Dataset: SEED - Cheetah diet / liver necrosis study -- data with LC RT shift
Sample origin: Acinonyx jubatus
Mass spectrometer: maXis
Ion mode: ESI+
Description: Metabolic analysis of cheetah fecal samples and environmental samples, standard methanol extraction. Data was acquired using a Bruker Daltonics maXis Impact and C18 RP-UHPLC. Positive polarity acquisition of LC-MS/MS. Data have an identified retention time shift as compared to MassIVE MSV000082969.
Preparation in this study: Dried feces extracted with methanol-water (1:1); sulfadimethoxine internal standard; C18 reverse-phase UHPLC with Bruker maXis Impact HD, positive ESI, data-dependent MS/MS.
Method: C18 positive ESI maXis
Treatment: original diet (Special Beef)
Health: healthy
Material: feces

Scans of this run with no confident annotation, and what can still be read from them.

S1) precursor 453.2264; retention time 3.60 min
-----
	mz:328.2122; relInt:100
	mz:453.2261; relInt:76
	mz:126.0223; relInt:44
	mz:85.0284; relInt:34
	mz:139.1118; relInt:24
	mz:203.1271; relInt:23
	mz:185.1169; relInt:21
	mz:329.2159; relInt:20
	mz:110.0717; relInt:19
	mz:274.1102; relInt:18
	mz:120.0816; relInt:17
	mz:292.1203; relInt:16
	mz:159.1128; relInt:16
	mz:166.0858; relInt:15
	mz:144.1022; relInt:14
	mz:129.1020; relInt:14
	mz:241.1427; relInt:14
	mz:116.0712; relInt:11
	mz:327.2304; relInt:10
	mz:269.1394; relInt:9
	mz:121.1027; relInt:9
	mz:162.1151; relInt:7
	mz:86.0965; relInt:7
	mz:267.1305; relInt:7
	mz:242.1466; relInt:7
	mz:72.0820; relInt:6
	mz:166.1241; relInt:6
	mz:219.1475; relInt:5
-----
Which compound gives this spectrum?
Likely formula C19H36N2O8S ([M+H]+, ion C19H37N2O8S+).
Ranked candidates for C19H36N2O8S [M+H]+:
C[N+](C)(C)CC(CC(=O)[O-])OC(=O)CCCCCCCCC(=O)NCCS(=O)(=O)O (in silico) (21%)
not listed (79%)
Peak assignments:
453.2261 = C19H37N2O8S+ (precursor)
328.2122 = C17H30NO5+ (loss of C2H7NO3S)
274.1102 = C12H20NO4S+ (loss of C7H17NO4)
269.1394 = C14H21O5+ (loss of C5H16N2O3S)
241.1427 = C13H21O4+
203.1271 = C10H19O4+
185.1169 = C10H17O3+
166.0858 = C9H12NO2+
159.1128 = C7H15N2O2+
144.1022 = C7H14NO2+
139.1118 = C9H15O+
129.1020 = C6H13N2O+
126.0223 = C2H8NO3S+
120.0816 = C8H10N+
116.0712 = C5H10NO2+
86.0965 = C5H12N+
85.0284 = C4H5O2+

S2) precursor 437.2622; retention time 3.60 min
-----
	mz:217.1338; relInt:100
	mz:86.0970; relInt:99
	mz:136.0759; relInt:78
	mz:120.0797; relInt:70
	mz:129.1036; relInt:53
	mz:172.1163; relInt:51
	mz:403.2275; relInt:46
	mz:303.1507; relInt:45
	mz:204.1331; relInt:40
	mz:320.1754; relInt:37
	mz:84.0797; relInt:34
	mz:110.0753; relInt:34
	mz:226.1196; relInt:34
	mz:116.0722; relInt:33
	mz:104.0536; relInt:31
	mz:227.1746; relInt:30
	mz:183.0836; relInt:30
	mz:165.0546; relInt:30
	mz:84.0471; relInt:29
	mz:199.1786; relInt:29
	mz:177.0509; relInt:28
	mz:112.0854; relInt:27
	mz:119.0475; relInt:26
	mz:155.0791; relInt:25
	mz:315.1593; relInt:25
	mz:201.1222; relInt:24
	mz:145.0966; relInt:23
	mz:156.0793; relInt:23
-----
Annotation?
Small ions: 136.0759 C8H10NO+, 86.0970 C5H12N+. Commonly read as 136.0759 (tyrosine immonium), 86.0970 (leucine or isoleucine immonium), though other structures fit.

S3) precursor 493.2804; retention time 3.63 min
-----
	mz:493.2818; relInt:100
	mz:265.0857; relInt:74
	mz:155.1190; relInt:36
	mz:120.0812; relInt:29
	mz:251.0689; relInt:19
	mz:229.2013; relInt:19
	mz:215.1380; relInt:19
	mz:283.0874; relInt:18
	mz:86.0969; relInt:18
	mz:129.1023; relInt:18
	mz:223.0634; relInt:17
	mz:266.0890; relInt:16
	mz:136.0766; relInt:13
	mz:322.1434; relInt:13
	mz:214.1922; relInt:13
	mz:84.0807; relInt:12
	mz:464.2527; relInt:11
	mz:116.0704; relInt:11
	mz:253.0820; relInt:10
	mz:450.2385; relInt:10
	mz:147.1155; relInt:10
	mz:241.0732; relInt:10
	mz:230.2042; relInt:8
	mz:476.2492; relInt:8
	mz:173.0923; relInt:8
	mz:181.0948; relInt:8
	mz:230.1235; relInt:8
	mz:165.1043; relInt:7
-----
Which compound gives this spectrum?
[M+H]+ of C28H36N4O4; a weak lead is O=C1C2c3cc(ccc3OC2c2ccc(O)cc2)C2CC(O)=NCCCN1CCCCNCCCN2 or something close to it. A better scan would help confirm this.
Ranked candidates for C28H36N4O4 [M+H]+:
O=C1C2c3cc(ccc3OC2c2ccc(O)cc2)C2CC(O)=NCCCN1CCCCNCCCN2 (28%)
O=C1CC2NCCCNCCCCN(CCCN1)C(=O)C=Cc1ccc(O)c(c1)Oc1ccc2cc1 (10%)
O=C1CC2NCCCNCCCCN(CCCN1)C(=O)C1c3c(cccc32)OC1c1ccc(O)cc1 (9%)
O=C1CC2NCCCCNCCCN(CCCN1)C(=O)C1c3cc2ccc3OC1c1ccc(O)cc1 (5%)
not listed (48%)
Peak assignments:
493.2818 = C28H37N4O4+ (precursor)
450.2385 = C26H32N3O4+ (loss of C2H5N)
322.1434 = C20H20NO3+ (loss of C8H17N3O)
265.0857 = C17H13O3+
251.0689 = C14H9N3O2+•
241.0732 = C14H11NO3+•
223.0634 = C14H9NO2+•
214.1922 = C11H24N3O+
173.0923 = C7H13N2O3+
136.0766 = C8H10NO+
129.1023 = C6H13N2O+
120.0812 = C8H10N+
116.0704 = C5H10NO2+
86.0969 = C5H12N+
84.0807 = C5H10N+

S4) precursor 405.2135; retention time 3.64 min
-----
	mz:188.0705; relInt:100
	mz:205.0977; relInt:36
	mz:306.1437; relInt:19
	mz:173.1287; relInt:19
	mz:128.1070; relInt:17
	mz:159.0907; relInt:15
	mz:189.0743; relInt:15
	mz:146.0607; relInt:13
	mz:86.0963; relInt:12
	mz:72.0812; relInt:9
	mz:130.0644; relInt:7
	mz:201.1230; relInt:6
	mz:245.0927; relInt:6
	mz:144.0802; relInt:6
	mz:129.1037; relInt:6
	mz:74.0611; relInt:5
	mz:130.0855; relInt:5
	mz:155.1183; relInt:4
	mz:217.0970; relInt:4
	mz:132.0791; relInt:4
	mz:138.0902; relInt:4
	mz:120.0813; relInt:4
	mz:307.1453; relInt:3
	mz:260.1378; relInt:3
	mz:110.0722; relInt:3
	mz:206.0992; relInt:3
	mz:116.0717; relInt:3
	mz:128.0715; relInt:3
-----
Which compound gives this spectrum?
[M+H]+ of C20H28N4O5; probably CC(C)C(N)C(=O)NC(C(=O)NC(Cc1c[nH]c2ccccc12)C(=O)O)C(C)O or a near isomer. Likely class: Polypeptides.
Ranked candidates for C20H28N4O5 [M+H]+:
CC(C)C(N)C(=O)NC(C(=O)NC(Cc1c[nH]c2ccccc12)C(=O)O)C(C)O (73%)
not listed (27%)
Peak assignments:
245.0927 = C13H13N2O3+ (loss of C7H16N2O2)
217.0970 = C12H13N2O2+ (loss of C8H16N2O3)
205.0977 = C11H13N2O2+
201.1230 = C9H17N2O3+
188.0705 = C11H10NO2+
173.1287 = C8H17N2O2+
155.1183 = C8H15N2O+
146.0607 = C9H8NO+
144.0802 = C10H10N+
130.0855 = C6H12NO2+
130.0644 = C9H8N+
128.1070 = C7H14NO+
86.0963 = C5H12N+
72.0812 = C4H10N+

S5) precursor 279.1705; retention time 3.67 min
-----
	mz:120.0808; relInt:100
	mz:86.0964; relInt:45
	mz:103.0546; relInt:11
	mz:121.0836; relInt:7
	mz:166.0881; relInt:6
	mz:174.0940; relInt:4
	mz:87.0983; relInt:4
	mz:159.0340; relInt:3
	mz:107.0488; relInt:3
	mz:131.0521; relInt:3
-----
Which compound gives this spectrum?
[M+H]+ of C15H22N2O3; a weak lead is H-Phe-Leu-OH, CC(C)CC(NC(=O)C(N)Cc1ccccc1)C(=O)O or something close to it. Likely class: Carboxylic acids and derivatives.
Peak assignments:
120.0808 = C8H10N+ (loss of C7H13NO3)
103.0546 = C8H7+ (loss of C7H16N2O3)
86.0964 = C5H12N+ (loss of C10H11NO3)

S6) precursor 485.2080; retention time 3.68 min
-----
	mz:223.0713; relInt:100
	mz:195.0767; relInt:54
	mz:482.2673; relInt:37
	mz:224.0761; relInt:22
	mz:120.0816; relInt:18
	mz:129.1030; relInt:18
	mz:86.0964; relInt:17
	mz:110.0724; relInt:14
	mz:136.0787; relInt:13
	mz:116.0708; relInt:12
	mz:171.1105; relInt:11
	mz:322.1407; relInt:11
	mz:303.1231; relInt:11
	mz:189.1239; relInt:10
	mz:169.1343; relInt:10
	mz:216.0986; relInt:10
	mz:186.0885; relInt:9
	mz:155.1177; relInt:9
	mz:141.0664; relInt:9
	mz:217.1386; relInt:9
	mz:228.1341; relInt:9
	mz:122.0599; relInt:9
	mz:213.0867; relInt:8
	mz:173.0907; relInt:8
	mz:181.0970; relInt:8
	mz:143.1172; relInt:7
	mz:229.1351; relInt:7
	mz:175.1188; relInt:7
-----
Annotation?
Small ions: 155.1177 C8H15N2O+, 141.0664 C6H9N2O2+, 122.0599 C7H8NO+, 116.0708 C5H10NO2+, 86.0964 C5H12N+. Commonly read as 86.0964 (leucine or isoleucine immonium), though other structures fit.

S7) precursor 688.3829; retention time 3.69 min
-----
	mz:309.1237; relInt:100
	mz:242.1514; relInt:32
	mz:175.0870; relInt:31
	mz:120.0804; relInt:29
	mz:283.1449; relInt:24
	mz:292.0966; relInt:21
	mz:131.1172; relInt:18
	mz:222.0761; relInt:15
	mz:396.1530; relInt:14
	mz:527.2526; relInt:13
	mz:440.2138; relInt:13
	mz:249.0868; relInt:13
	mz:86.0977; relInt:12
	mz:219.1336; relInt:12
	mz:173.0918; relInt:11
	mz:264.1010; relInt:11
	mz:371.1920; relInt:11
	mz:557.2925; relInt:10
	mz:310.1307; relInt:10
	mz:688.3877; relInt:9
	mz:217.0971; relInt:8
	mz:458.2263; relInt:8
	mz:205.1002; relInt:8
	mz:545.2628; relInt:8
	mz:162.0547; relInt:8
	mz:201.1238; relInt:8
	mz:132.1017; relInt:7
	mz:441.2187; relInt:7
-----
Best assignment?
Small ions: 173.0918 C7H13N2O3+, 132.1017 C6H14NO2+, 120.0804 C8H10N+. Commonly read as 120.0804 (phenylalanine immonium), though other structures fit.

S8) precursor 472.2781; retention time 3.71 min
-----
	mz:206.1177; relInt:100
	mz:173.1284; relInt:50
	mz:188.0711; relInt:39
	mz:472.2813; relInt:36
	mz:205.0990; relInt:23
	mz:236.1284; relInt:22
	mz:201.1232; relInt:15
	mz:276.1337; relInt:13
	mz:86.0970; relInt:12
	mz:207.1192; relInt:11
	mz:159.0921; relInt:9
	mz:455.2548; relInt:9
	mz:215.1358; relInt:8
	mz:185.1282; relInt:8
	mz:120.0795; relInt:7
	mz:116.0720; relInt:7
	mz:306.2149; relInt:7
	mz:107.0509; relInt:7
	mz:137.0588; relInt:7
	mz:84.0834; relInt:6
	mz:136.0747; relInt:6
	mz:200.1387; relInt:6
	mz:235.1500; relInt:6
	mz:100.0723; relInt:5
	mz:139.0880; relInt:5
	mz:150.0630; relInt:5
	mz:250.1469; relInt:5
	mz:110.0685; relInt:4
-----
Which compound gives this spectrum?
Tentative formulas, best first: C24H39N3NaO5+, score 0.12. Small ions: 173.1284 C8H17N2O2+, 159.0921 C10H11N2+, 86.0970 C5H12N+.

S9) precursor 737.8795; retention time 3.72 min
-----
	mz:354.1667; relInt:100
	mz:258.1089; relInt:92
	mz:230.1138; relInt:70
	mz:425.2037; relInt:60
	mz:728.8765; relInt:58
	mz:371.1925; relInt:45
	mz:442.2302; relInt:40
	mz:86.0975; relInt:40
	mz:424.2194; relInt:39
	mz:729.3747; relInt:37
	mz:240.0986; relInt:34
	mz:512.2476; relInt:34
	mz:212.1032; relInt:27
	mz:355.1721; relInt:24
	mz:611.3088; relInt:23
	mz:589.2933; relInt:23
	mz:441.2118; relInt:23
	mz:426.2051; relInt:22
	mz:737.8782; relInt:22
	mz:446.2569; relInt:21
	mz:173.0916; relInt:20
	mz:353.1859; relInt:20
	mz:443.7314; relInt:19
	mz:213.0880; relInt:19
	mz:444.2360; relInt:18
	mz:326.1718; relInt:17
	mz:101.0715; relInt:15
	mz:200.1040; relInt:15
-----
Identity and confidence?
Small ions: 173.0916 C7H13N2O3+, 101.0715 C4H9N2O+.

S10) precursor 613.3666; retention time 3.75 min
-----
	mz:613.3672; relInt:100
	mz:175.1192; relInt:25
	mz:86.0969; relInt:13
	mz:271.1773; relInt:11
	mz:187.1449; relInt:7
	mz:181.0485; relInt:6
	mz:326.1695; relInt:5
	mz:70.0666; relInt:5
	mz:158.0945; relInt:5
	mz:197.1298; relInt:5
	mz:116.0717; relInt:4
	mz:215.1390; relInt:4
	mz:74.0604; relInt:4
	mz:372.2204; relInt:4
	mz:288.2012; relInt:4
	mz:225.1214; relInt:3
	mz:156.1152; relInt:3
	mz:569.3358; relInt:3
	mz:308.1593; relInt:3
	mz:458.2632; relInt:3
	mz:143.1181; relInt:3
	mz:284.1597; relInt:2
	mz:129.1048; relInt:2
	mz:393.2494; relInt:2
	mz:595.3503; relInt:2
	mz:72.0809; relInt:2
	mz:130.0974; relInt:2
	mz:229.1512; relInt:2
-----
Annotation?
Likely formula C27H48N8O8 ([M+H]+, ion C27H49N8O8+).
Peak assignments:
613.3672 = C27H49N8O8+ (precursor)
458.2632 = C22H38N2O8+•
372.2204 = C11H30N7O7+
308.1593 = C13H20N6O3+•
284.1597 = C13H22N3O4+
271.1773 = C12H23N4O3+
215.1390 = C10H19N2O3+
187.1449 = C9H19N2O2+
181.0485 = C7H7N3O3+•
175.1192 = C6H15N4O2+
143.1181 = C7H15N2O+
130.0974 = C5H12N3O+
86.0969 = C5H12N+
74.0604 = C3H8NO+
72.0809 = C4H10N+

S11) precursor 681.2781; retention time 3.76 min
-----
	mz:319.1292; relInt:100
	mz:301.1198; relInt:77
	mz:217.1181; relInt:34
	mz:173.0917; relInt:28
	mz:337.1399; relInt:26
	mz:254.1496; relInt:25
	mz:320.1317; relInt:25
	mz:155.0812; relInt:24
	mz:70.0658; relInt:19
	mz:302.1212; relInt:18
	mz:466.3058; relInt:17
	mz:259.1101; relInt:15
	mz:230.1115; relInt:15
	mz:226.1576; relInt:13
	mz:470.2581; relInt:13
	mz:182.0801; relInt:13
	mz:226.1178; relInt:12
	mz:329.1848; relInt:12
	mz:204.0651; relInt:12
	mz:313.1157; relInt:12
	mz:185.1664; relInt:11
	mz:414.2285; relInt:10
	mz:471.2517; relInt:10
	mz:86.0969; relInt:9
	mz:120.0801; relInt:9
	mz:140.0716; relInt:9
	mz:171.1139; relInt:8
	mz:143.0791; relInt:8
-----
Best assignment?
Small ions: 173.0917 C7H13N2O3+, 155.0812 C7H11N2O2+, 86.0969 C5H12N+.

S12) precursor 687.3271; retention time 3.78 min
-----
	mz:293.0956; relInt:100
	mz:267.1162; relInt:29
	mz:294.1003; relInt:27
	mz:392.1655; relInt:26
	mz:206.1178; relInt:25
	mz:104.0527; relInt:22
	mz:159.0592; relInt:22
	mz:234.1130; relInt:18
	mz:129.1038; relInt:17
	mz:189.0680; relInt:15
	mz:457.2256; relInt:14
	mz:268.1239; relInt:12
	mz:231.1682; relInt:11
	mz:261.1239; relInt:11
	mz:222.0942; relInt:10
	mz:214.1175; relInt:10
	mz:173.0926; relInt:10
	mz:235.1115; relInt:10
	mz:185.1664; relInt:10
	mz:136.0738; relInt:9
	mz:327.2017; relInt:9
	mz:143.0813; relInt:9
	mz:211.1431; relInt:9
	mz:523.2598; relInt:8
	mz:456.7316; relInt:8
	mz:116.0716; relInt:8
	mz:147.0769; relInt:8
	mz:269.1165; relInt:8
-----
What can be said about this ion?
Small ions: 173.0926 C7H13N2O3+, 147.0769 C5H11N2O3+, 143.0813 C6H11N2O2+.

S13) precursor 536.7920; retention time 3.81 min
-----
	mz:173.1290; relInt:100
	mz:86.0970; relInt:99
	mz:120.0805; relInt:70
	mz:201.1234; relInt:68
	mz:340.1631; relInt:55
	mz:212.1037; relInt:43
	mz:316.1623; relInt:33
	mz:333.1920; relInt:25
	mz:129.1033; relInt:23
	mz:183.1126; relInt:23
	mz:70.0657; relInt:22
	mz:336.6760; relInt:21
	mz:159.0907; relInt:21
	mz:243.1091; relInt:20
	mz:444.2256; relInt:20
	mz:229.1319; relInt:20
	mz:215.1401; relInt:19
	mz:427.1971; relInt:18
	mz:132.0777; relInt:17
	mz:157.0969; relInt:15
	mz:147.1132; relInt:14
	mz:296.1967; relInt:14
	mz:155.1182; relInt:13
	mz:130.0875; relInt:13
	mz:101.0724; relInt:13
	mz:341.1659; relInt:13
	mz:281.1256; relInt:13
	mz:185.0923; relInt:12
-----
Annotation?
Small ions: 173.1290 C8H17N2O2+, 157.0969 C7H13N2O2+, 155.1182 C8H15N2O+, 147.1132 C6H15N2O2+, 120.0805 C8H10N+, 86.0970 C5H12N+, 70.0657 C4H8N+. Commonly read as 120.0805 (phenylalanine immonium), 86.0970 (leucine or isoleucine immonium), 70.0657 (proline immonium), though other structures fit.

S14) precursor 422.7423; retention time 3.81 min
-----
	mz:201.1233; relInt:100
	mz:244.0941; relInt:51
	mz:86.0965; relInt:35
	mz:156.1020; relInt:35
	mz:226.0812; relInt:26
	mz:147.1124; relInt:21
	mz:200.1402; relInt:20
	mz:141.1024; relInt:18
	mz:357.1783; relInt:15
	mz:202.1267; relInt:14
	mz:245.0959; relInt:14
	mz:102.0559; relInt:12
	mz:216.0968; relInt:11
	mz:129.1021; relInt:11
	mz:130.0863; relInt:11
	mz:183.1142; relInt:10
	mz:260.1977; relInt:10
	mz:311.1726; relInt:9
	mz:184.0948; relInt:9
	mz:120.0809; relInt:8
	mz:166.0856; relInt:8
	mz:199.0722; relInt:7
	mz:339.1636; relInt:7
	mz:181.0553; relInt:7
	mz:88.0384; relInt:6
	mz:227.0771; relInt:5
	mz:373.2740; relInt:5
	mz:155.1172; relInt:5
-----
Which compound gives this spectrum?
Small ions: 156.1020 C8H14NO2+, 147.1124 C6H15N2O2+, 141.1024 C7H13N2O+, 130.0863 C6H12NO2+, 129.1021 C6H13N2O+, 120.0809 C8H10N+, 86.0965 C5H12N+. Commonly read as 86.0965 (leucine or isoleucine immonium), though other structures fit.

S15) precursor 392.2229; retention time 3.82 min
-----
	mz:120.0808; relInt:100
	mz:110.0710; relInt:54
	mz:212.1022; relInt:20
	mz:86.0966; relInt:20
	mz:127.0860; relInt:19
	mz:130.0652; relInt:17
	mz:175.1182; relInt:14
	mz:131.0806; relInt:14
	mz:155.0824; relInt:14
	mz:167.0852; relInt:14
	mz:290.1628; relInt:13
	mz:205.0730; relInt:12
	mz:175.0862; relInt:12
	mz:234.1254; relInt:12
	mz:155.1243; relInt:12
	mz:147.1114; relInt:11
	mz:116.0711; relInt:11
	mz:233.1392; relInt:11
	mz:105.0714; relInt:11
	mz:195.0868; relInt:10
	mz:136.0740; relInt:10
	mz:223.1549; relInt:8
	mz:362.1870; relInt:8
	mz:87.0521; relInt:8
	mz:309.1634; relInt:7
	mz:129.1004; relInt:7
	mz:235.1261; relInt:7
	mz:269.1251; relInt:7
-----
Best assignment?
Small ions: 130.0652 C9H8N+, 120.0808 C8H10N+, 116.0711 C5H10NO2+, 110.0710 C5H8N3+, 86.0966 C5H12N+. Commonly read as 130.0652 (indole methylene), 120.0808 (phenylalanine immonium), 110.0710 (histidine immonium), though other structures fit.
